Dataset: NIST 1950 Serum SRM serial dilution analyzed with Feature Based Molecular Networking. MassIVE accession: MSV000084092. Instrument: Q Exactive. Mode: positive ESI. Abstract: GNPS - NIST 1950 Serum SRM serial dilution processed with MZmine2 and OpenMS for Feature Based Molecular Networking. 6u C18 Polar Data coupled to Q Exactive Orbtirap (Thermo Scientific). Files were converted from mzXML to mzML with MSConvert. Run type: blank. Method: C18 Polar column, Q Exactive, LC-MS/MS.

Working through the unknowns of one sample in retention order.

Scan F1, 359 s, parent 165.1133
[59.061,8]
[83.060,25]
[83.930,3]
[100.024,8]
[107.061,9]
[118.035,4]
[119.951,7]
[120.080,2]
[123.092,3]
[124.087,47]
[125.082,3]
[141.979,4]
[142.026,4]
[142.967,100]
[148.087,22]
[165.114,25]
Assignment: The ion is C8H13N4+.

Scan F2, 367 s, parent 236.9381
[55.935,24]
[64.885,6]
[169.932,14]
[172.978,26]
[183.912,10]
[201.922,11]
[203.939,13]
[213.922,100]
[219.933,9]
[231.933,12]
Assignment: Likely inorganic or metal-containing ion.

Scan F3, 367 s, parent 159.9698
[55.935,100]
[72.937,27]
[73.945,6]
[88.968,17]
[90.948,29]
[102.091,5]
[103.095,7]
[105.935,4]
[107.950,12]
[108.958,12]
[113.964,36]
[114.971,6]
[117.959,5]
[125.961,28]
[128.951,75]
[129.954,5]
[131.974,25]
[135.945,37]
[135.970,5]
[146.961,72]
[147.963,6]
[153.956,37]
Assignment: Likely inorganic or metal-containing ion.

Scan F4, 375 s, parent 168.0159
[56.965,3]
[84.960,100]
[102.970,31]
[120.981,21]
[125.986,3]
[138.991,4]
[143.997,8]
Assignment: Likely inorganic or metal-containing ion.

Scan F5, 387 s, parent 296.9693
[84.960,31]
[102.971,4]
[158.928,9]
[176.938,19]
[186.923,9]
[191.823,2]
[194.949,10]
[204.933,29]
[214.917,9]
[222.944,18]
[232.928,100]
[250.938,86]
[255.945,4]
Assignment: Likely inorganic or metal-containing ion.

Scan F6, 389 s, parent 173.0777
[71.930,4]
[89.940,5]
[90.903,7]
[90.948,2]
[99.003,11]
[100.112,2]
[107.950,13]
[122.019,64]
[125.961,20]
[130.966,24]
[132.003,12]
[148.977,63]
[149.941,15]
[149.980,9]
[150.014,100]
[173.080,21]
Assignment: Ion formula probably C6H14NaO4+. This spectrum alone may not be enough to confirm it. Much of the strong signal is not assigned to this ion.

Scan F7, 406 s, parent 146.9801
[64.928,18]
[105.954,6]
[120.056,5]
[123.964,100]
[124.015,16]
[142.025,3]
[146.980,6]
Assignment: Likely magnesium adduct ion: MgC2H4N2O2Cl+.

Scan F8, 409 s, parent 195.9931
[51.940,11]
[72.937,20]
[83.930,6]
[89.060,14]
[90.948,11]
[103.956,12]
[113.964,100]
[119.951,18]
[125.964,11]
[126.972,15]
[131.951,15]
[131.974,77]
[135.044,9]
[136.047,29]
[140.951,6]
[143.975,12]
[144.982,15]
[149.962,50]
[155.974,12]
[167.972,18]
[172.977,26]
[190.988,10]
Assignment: Likely inorganic or metal-containing ion.

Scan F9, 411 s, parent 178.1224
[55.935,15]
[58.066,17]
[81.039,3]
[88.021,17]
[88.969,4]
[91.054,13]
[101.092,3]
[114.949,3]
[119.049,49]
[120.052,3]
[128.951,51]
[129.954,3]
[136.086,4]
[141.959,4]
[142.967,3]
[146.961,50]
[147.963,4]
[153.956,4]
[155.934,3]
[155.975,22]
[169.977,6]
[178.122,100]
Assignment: Ion formula probably C11H16NO+.

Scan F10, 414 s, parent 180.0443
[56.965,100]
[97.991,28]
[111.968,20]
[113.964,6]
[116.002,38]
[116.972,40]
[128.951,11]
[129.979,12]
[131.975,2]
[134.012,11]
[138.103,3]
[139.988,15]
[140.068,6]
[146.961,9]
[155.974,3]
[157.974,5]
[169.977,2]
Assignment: Likely calcium adduct ion: CaC6H10N3O+.

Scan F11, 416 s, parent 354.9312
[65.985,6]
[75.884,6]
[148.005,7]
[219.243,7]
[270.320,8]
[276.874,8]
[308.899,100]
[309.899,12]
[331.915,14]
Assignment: Likely inorganic or metal-containing ion. A better scan would help confirm this.

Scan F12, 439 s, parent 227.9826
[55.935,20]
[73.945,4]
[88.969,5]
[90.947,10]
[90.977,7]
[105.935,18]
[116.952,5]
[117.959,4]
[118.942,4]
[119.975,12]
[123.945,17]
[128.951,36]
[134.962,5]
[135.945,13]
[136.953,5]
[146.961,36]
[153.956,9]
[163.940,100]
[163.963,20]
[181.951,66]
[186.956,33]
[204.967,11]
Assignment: Likely inorganic or metal-containing ion.

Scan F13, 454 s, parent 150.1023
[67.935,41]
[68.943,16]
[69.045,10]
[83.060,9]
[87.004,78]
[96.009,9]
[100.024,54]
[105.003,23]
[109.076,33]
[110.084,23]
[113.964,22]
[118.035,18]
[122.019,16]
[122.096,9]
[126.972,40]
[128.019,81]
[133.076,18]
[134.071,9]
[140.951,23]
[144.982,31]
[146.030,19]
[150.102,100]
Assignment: Ion formula probably C8H12N3+. This spectrum alone may not be enough to confirm it.

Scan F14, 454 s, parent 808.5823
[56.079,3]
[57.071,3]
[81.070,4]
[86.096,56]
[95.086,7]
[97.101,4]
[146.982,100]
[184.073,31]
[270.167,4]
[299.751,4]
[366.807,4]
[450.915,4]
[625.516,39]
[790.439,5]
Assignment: Likely formula C44H84NO8P ([M+Na]+, ion C44H84NNaO8P+).
Peak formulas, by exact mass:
m/z 270.167 C12H25NNaO4+
m/z 146.982 C2H5NaO4P+
m/z 95.086 C7H11+
m/z 86.096 C5H12N+
m/z 81.070 C6H9+

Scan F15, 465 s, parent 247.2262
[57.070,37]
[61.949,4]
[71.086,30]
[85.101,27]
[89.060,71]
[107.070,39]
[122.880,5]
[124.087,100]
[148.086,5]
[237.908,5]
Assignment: The ion is C14H31O3+. Class: Organooxygen compounds.
Peak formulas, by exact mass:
m/z 107.070 C4H11O3+
m/z 85.101 C6H13+
m/z 71.086 C5H11+
m/z 57.070 C4H9+
